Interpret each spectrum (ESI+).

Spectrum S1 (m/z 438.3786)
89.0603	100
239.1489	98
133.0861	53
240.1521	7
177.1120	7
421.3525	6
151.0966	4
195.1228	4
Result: C23H52NO6+; most likely C23H48O6 as [M+NH4]+. No structure assigned. Class: Organooxygen compounds. Estimated probability 0.89. Retention 111 s.
Ranked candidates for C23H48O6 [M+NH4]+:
2-[2-[2-[2-(2-tridecoxyethoxy)ethoxy]ethoxy]ethoxy]ethanol, CCCCCCCCCCCCCOCCOCCOCCOCCOCCO: 0.20
CCCCCCCCCCCC(C)OCCOCCOCCOCCOCCO (in silico): 0.11
something else: 0.69
Peak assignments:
151.0966 C6H15O4+
195.1228 C8H19O5+
239.1489 C10H23O6+ (loss of C13H29N)
421.3525 C23H49O6+ (loss of NH3)

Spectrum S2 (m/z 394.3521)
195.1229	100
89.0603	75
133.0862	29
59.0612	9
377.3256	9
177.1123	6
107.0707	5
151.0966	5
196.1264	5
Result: C21H48NO5+; most likely C21H44O5 as [M+NH4]+. No structure assigned. Class: Organooxygen compounds. This scan alone may not settle the call. Estimated probability 0.91. Retention 112 s.
Ranked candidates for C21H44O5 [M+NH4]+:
2-[2-[2-(2-tridecoxyethoxy)ethoxy]ethoxy]ethanol, CCCCCCCCCCCCCOCCOCCOCCOCCO: 0.12
2-[2-[2-(2-tridecan-7-yloxyethoxy)ethoxy]ethoxy]ethanol, CCCCCCC(CCCCCC)OCCOCCOCCOCCO: 0.06
CCCCCCCCCCCC(C)OCCOCCOCCOCCO (in silico): 0.04
something else: 0.78
Peak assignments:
107.0707 C4H11O3+
151.0966 C6H15O4+
195.1229 C8H19O5+ (loss of C13H29N)
377.3256 C21H45O5+ (loss of NH3)

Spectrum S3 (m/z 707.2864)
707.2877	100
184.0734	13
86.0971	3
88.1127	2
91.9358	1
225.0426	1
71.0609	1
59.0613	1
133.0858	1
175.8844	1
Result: Small ions: 88.1127 C5H14N+, 86.0971 C5H12N+, 71.0609 C3H7N2+, 59.0613 C2H7N2+. Retention 112 s.

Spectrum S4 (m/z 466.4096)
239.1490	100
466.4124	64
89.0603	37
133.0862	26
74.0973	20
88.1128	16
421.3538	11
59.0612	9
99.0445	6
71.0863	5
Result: Tentative composition C25H56NO6+. Estimated probability 0.89. Retention 112 s.
Peak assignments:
71.0863 C5H11+
99.0445 C5H7O2+
239.1490 C10H23O6+
421.3538 C23H49O6+ (loss of C2H7N)
466.4124 precursor

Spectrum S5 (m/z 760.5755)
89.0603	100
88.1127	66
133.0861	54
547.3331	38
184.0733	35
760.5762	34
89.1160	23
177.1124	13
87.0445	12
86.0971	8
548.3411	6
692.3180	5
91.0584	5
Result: Small ions: 89.0603 C4H9O2+, 88.1127 C5H14N+, 87.0445 C4H7O2+, 86.0971 C5H12N+. Commonly read as 89.0603 (polyethylene glycol unit), though other structures fit. Retention 113 s.

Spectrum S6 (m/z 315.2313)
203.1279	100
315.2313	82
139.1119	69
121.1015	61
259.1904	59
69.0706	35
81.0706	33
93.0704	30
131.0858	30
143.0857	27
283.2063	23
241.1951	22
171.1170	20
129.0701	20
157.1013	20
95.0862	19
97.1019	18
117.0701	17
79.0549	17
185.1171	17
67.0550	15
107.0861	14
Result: C21H31O2+; most likely C21H30O2 as [M+H]+. No structure assigned. Estimated probability 0.76. Retention 113 s.
Ranked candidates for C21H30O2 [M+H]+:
Methyl dehydroabietate, COC(=O)C1(C)CCCC2(C)c3ccc(C(C)C)cc3CCC12: 0.40
something else: 0.60
Peak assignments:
67.0550 C5H7+
69.0706 C5H9+
79.0549 C6H7+
81.0706 C6H9+
93.0704 C7H9+
95.0862 C7H11+
97.1019 C7H13+
107.0861 C8H11+
117.0701 C9H9+ (loss of C12H22O2)
121.1015 C9H13+ (loss of C12H18O2)
129.0701 C10H9+ (loss of C11H22O2)
131.0858 C10H11+ (loss of C11H20O2)
139.1119 C9H15O+ (loss of C12H16O)
143.0857 C11H11+ (loss of C10H20O2)
157.1013 C12H13+ (loss of C9H18O2)
171.1170 C13H15+ (loss of C8H16O2)
241.1951 C18H25+ (loss of C3H6O2)
283.2063 C20H27O+ (loss of CH4O)
315.2313 precursor

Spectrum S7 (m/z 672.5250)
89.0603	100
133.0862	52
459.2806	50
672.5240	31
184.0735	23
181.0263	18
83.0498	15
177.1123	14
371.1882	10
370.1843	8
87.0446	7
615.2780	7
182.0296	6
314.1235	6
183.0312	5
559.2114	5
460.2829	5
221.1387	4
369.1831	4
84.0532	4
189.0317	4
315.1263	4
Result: Tentative composition C34H74NO11+. This scan alone may not settle the call. Estimated probability 0.70. Retention 114 s.
Ranked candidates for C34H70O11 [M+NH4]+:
CCCCCCCCCCCCCCOCCOCCOCCOCCOCCOCCOCCOCCOCCOCCO: 0.20
something else: 0.80
Peak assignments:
83.0498 C5H7O+
87.0446 C4H7O2+
89.0603 C4H9O2+
133.0862 C6H13O3+
177.1123 C8H17O4+
221.1387 C10H21O5+
459.2806 C20H43O11+
672.5240 precursor

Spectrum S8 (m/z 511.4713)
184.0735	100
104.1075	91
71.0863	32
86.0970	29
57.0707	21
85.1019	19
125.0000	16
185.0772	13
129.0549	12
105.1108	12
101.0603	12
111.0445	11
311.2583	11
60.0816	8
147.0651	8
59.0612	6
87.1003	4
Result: Small ions: 104.1075 C5H14NO+, 86.0970 C5H12N+, 85.1019 C6H13+, 71.0863 C5H11+, 60.0816 C3H10N+, 59.0612 C2H7N2+, 57.0707 C4H9+. Commonly read as 104.1075 (choline), though other structures fit. Retention 114 s.

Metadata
Species: Homo sapiens
Study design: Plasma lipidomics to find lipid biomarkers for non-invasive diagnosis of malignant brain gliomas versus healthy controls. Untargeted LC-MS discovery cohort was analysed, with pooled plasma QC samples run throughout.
Material: plasma
Extract: chloroform/methanol (2:1)
Dataset: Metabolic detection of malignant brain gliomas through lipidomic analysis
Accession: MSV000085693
